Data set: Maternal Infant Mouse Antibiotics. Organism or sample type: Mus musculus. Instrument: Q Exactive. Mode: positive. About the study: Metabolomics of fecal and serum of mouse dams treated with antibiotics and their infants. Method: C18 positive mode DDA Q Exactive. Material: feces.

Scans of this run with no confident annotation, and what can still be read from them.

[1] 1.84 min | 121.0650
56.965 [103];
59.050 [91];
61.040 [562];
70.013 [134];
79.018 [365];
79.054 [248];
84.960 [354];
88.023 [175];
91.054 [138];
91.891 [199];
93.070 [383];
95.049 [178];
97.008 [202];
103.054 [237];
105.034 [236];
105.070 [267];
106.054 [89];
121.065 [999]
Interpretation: The ion is C8H9O+.

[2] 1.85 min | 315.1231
86.097 [21];
102.091 [134];
105.034 [161] C7H5O+ benzoyl;
123.117 [43];
149.060 [999] C9H9O2+ (piece *CCOC(=O)c1ccccc1);
150.063 [101]
Interpretation: [M+H]+ of C18H18O5, probably Diethylene glycol dibenzoate, O=C(OCCOCCOC(=O)c1ccccc1)c1ccccc1.
Chance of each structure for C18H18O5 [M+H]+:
  Diethylene glycol dibenzoate, O=C(OCCOCCOC(=O)c1ccccc1)c1ccccc1 (84%)
  not listed (16%)

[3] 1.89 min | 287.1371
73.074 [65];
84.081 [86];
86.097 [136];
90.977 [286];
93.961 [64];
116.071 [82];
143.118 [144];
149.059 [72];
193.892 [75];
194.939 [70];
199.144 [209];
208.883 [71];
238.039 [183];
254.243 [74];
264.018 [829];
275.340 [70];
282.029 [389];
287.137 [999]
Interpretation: The ion is C14H20N2NaO3+. This ion alone may not settle the call. Much of the strong signal is not assigned to this ion.

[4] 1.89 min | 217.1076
55.055 [63] C4H7+;
75.027 [82];
76.040 [148];
81.070 [81] C6H9+;
83.049 [90] C5H7O+;
95.086 [253] C7H11+;
99.081 [320] C6H11O+;
111.044 [181] C6H7O2+;
111.080 [57] C7H11O+;
123.081 [107] C8H11O+;
144.081 [999];
145.084 [90];
152.107 [59];
155.071 [301] C8H11O3+;
173.081 [297] C8H13O4+;
183.102 [61];
199.097 [63] C10H15O4+;
217.107 [262] precursor
Interpretation: Ion C10H17O5+, likely [M+H]+ of C10H16O5; structure open. This scan alone may not settle the call.

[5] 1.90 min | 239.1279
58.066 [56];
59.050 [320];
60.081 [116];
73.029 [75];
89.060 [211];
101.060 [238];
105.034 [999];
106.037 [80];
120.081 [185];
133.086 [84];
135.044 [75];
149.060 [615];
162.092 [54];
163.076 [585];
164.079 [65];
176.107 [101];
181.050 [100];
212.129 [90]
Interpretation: Small ions: 133.086 C6H13O3+, 120.081 C8H10N+, 101.060 C5H9O2+, 89.060 C4H9O2+, 73.029 C3H5O2+, 60.081 C3H10N+, 59.050 C3H7O+, 58.066 C3H8N+.

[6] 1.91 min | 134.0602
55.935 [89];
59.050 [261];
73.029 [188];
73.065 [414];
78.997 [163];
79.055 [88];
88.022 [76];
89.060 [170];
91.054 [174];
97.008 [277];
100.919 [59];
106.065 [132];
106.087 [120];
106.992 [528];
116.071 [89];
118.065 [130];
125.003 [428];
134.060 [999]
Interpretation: Tentative composition C8H8NO+. Much of the strong signal is not assigned to this ion.

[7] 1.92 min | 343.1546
86.097 [30];
89.060 [31];
99.081 [24];
105.034 [650] C7H5O+;
106.037 [52];
116.071 [30];
117.091 [77] C6H13O2+;
127.076 [25];
148.040 [108];
163.076 [999] C10H11O2+;
164.034 [65];
164.079 [130];
166.050 [23]
Interpretation: [M+H]+ of C20H22O5; best candidate, uncertain: Di(propylene glycol) dibenzoate, CC(COCC(C)OC(=O)c1ccccc1)OC(=O)c1ccccc1.
Chance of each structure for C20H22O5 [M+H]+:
  Di(propylene glycol) dibenzoate, CC(COCC(C)OC(=O)c1ccccc1)OC(=O)c1ccccc1 (60%)
  2-(2-benzoyloxypropoxy)propyl benzoate, CC(COC(=O)c1ccccc1)OCC(C)OC(=O)c1ccccc1 (11%)
  3-(3-benzoyloxypropoxy)propyl benzoate, O=C(OCCCOCCCOC(=O)c1ccccc1)c1ccccc1 (10%)
  2-(1-benzoyloxypropan-2-yloxy)propyl benzoate, CC(COC(=O)c1ccccc1)OC(C)COC(=O)c1ccccc1 (9%)
  not listed (10%)

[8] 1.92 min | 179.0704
58.066 [223];
73.029 [165] C3H5O2+;
79.054 [88] C6H7+;
85.029 [87] C4H5O2+;
88.022 [87];
91.054 [118] C7H7+;
93.070 [85] C7H9+;
105.034 [647] C7H5O+;
111.969 [679];
119.049 [356] C8H7O+;
121.065 [999] C8H9O+;
123.044 [147] C7H7O2+;
129.979 [79];
138.091 [101];
139.963 [160];
157.974 [109];
174.985 [93];
179.071 [543] precursor
Interpretation: Ion C10H11O3+, likely [M+H]+ of C10H10O3; structure open.

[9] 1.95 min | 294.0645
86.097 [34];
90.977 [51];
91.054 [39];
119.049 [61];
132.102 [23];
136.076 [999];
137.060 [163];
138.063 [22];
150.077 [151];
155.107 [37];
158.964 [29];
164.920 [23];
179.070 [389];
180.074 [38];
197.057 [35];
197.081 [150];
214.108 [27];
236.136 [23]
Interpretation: Small ions: 150.077 C6H8N5+, 136.076 C8H10NO+. Formula candidates: C10H16NO7S+ (score 0.18, explains 54%); C13H13ClN3O3+ (score 0.09, explains 49%).

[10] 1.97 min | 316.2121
62.060 [45] C2H8NO+;
81.070 [57] C6H9+;
84.081 [33];
86.097 [35];
91.892 [20];
102.091 [999] C5H12NO+;
103.095 [67];
105.034 [43] C7H5O+;
115.039 [45] C5H7O3+;
123.117 [228] C9H15+;
124.120 [22];
128.107 [44] C7H14NO+;
149.060 [282] C9H9O2+;
150.063 [189];
159.113 [23];
316.212 [367] precursor
Interpretation: Ion C16H30NO5+, likely [M+H]+ of C16H29NO5; structure open.
Chance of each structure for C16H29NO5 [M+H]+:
  COC(=O)CCC(=O)OCCN1C(C)(C)CC(O)CC1(C)C (11%)
  COC(=O)CCC(=O)OC1CC(C)(C)N(CCO)C(C)(C)C1 (in silico) (6%)
  not listed (83%)

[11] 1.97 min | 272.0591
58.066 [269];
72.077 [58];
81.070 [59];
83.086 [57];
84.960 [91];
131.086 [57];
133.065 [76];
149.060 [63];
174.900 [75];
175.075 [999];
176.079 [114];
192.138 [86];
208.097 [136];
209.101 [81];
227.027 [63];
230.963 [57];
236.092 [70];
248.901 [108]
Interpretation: Small ions: 131.086 C10H11+, 83.086 C6H11+, 81.070 C6H9+. Formula candidates: C11H14NO5S+ (score 0.43, explains 42%).

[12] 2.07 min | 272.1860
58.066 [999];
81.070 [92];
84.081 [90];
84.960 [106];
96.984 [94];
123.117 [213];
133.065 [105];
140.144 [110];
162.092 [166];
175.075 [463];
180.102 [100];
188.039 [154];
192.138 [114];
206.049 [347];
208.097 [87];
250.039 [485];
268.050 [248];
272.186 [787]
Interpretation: Ion C14H26NO4+, likely [M+H]+ of C14H25NO4; structure open.

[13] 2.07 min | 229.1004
70.066 [49] C4H8N+;
84.960 [59];
91.054 [53] C7H7+;
97.065 [46] C6H9O+;
99.044 [77] C5H7O2+;
105.034 [60] C7H5O+;
105.070 [92] C8H9+;
125.071 [50] C6H9N2O+;
133.890 [51];
149.060 [233] C9H9O2+;
149.132 [51];
155.070 [53];
162.091 [54] C10H12NO+;
177.091 [46];
181.097 [999] C9H13N2O2+;
182.101 [119];
192.822 [52];
213.113 [54]
Interpretation: Tentative composition C10H17N2O2S+. This spectrum alone may not be enough to confirm it.

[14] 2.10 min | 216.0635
81.070 [37] C6H9+;
83.049 [58] C5H7O+;
95.086 [62] C7H11+;
97.065 [52] C6H9O+;
99.044 [35] C5H7O2+;
99.080 [83];
101.060 [40] C5H9O2+;
109.101 [32];
111.044 [140] C6H7O2+;
123.081 [80] C8H11O+;
129.054 [46] C6H9O3+;
139.076 [43] C8H11O2+;
155.071 [172];
172.097 [47];
173.081 [174];
198.150 [35];
199.096 [42];
216.064 [999] precursor
Interpretation: Tentative composition C10H11NNaO3+.

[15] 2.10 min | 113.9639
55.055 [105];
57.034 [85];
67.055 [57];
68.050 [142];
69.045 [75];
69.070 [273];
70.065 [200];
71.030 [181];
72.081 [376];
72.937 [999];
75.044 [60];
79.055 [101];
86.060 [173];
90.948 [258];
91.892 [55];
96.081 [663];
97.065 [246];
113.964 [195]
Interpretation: Likely iron adduct ion: FeC2H4NO+. This scan alone may not settle the call.

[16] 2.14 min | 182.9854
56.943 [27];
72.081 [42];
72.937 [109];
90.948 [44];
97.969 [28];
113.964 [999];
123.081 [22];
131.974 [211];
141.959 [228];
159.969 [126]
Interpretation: Likely inorganic or metal-containing ion.

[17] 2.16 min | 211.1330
58.066 [54];
76.040 [56];
91.054 [65] C7H7+;
93.070 [45] C7H9+;
95.049 [49] C6H7O+;
99.044 [42] C5H7O2+;
105.034 [503] C7H5O+;
106.037 [46];
107.086 [46] C8H11+;
109.065 [52] C7H9O+;
133.101 [197] C10H13+;
147.117 [58] C11H15+;
149.060 [999] C9H9O2+;
150.063 [90];
151.112 [120] C10H15O+;
167.070 [40] C9H11O3+;
193.122 [54] C12H17O2+;
211.132 [68] precursor
Interpretation: [M+H]+ of C12H18O3; best candidate, uncertain: Jasmonic acid, CCC=CCC1C(=O)CCC1CC(=O)O.
Chance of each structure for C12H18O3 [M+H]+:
  Jasmonic acid, CCC=CCC1C(=O)CCC1CC(=O)O (51%)
  not listed (49%)

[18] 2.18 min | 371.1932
57.070 [250] C4H9+;
84.045 [999] C4H6NO+;
85.065 [133] C5H9O+;
86.097 [454] C5H12N+;
90.977 [85];
129.066 [834] C5H9N2O2+;
132.102 [352] C6H14NO2+;
141.018 [62] C6H5O4+;
147.044 [759] C9H7O2+;
159.102 [671] C8H15O3+;
177.112 [191] C8H17O4+;
192.066 [64] C10H10NO3+;
195.076 [161] C9H11N2O3+;
197.128 [103] C10H17N2O2+;
212.103 [232] C9H14N3O3+;
223.072 [99] C10H11N2O4+;
240.098 [450] C10H14N3O4+;
243.135 [170] C11H19N2O4+
Interpretation: Ion C16H27N4O6+, likely [M+H]+ of C16H26N4O6; structure open.
Chance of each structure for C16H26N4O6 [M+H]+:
  CC(C)CC(NC(=O)C(CCC(N)=O)NC(=O)C1CCC(=O)N1)C(=O)O (in silico) (9%)
  CCC(C)C(NC(=O)C(CCC(N)=O)NC(=O)C1CCC(=O)N1)C(=O)O (in silico) (3%)
  not listed (88%)

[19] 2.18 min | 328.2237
55.912 [26];
70.066 [999] C4H8N+;
71.069 [49];
72.081 [56] C4H10N+;
75.056 [26];
86.097 [107] C5H12N+;
89.060 [71];
118.086 [48] C5H12NO2+;
152.071 [70] C8H10NO2+;
169.134 [275] C9H17N2O+;
175.089 [31];
183.149 [371] C10H19N2O+;
197.129 [112] C10H17N2O2+;
211.144 [144] C11H19N2O2+;
215.140 [50] C10H19N2O3+;
231.171 [83] C11H23N2O3+;
261.720 [33];
328.224 [92] precursor
Interpretation: [M+H]+ of C16H29N3O4; a weak lead is CCC(C)C(NC(=O)C1CCCN1C(=O)C(N)C(C)C)C(=O)O or something close to it.
Chance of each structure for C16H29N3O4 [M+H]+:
  Ile-Pro-Val, CCC(C)C(N)C(=O)N1CCCC1C(=O)NC(C(=O)O)C(C)C (28%)
  Leu-Pro-Val, CC(C)CC(N)C(=O)N1CCCC1C(=O)NC(C(=O)O)C(C)C (10%)
  CCC(C)C(NC(=O)C1CCCN1C(=O)C(N)C(C)C)C(=O)O (3%)
  not listed (59%)

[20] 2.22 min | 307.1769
56.998 [24];
72.081 [37];
91.890 [25];
114.103 [164] C5H12N3+ (piece *CCCCNC(=N)N);
115.087 [108] C5H11N2O+;
131.129 [64] C5H15N4+ (piece *NCCCCNC(=N)N);
145.029 [92] C9H5O2+;
163.074 [25];
177.055 [999] C10H9O3+ feruloyl acylium;
178.058 [93];
202.108 [127];
247.145 [55] C14H19N2O2+;
248.128 [68] C14H18NO3+ (piece *CCCCNC(=O)C=Cc1ccc(O)c(OC)c1);
248.149 [24];
280.818 [25];
286.991 [27];
290.150 [52] C15H20N3O3+;
307.177 [616] precursor
Interpretation: [M+H]+ of C15H22N4O3, probably Feruloyl agmatine, COc1cc(C=CC(=O)NCCCCNC(=N)N)ccc1O.
Chance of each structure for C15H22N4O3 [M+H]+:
  Feruloyl agmatine, COc1cc(C=CC(=O)NCCCCNC(=N)N)ccc1O (75%)
  not listed (25%)

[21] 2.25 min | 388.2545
74.097 [43];
82.925 [28];
86.097 [55];
87.044 [54] C4H7O2+;
89.060 [999] C4H9O2+ (piece *CCOCCO);
90.063 [35];
105.884 [28];
120.081 [101];
133.086 [548] C6H13O3+ (piece *CCOCCOCCO);
134.089 [58];
152.074 [28];
163.075 [52] C10H11O2+;
166.087 [87] C9H12NO2+;
177.055 [49] C10H9O3+;
177.113 [148] C8H17O4+ (piece *CCOCCOCCOCCO);
179.071 [40] C10H11O3+;
192.983 [28];
371.228 [191] C16H35O9+
Interpretation: [M+NH4]+ of C16H34O9, probably Octaethylene glycol, OCCOCCOCCOCCOCCOCCOCCOCCO.
Chance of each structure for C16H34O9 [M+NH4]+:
  Octaethylene glycol, OCCOCCOCCOCCOCCOCCOCCOCCO (87%)
  not listed (13%)

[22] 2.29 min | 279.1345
82.065 [519] C5H8N+;
84.081 [208] C5H10N+;
94.065 [221] C6H8N+;
120.081 [490] C8H10N+;
122.060 [505] C7H8NO+;
128.071 [203] C6H10NO2+;
134.097 [368] C9H12N+;
146.097 [409] C10H12N+;
148.076 [137] C9H10NO+;
148.112 [846] C10H14N+;
149.024 [167] C8H5O3+;
149.116 [120];
158.097 [135] C11H12N+;
163.123 [174] C10H15N2+;
175.123 [999] C11H15N2+;
191.118 [234] C11H15N2O+;
192.102 [224] C11H14NO2+;
237.124 [231] C12H17N2O3+
Interpretation: Tentative composition C14H19N2O4+.

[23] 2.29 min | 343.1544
86.097 [43];
89.060 [49];
91.892 [32];
105.034 [598] C7H5O+;
106.037 [47];
116.071 [32];
133.086 [30];
134.097 [25];
148.112 [45];
163.076 [999] C10H11O2+;
164.079 [78];
175.123 [80];
219.113 [26];
237.124 [54];
279.134 [144]
Interpretation: [M+H]+ of C20H22O5; a weak lead is Di(propylene glycol) dibenzoate, CC(COCC(C)OC(=O)c1ccccc1)OC(=O)c1ccccc1 or something close to it. This scan alone may not settle the call.
Chance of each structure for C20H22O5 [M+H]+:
  Di(propylene glycol) dibenzoate, CC(COCC(C)OC(=O)c1ccccc1)OC(=O)c1ccccc1 (39%)
  2-(2-benzoyloxypropoxy)propyl benzoate, CC(COC(=O)c1ccccc1)OCC(C)OC(=O)c1ccccc1 (24%)
  3-(3-benzoyloxypropoxy)propyl benzoate, O=C(OCCCOCCCOC(=O)c1ccccc1)c1ccccc1 (9%)
  not listed (28%)

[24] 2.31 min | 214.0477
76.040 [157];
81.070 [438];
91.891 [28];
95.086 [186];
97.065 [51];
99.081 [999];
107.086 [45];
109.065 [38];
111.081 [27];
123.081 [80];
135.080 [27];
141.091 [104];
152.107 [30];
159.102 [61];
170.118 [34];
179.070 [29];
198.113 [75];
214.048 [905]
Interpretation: Tentative composition C10H9NNaO3+. This ion alone may not settle the call.

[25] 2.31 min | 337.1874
72.081 [60] C4H10N+;
95.086 [23];
114.103 [150] C5H12N3+;
115.087 [77] C5H11N2O+;
131.129 [78] C5H15N4+;
143.118 [48] C7H15N2O+;
147.044 [33];
162.055 [27];
175.039 [213] C10H7O3+;
176.043 [33];
177.055 [36];
207.065 [999] C11H11O4+;
208.069 [100];
264.033 [26];
277.155 [42] C15H21N2O3+;
298.000 [27];
320.161 [76] C16H22N3O4+;
337.187 [741] precursor
Interpretation: [M+H]+ of C16H24N4O4; probably Sinapoylagmatine, COc1cc(C=CC(=O)NCCCCN=C(N)N)cc(OC)c1O or a near isomer.
Chance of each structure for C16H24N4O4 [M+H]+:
  Sinapoylagmatine, COc1cc(C=CC(=O)NCCCCN=C(N)N)cc(OC)c1O (33%)
  not listed (67%)
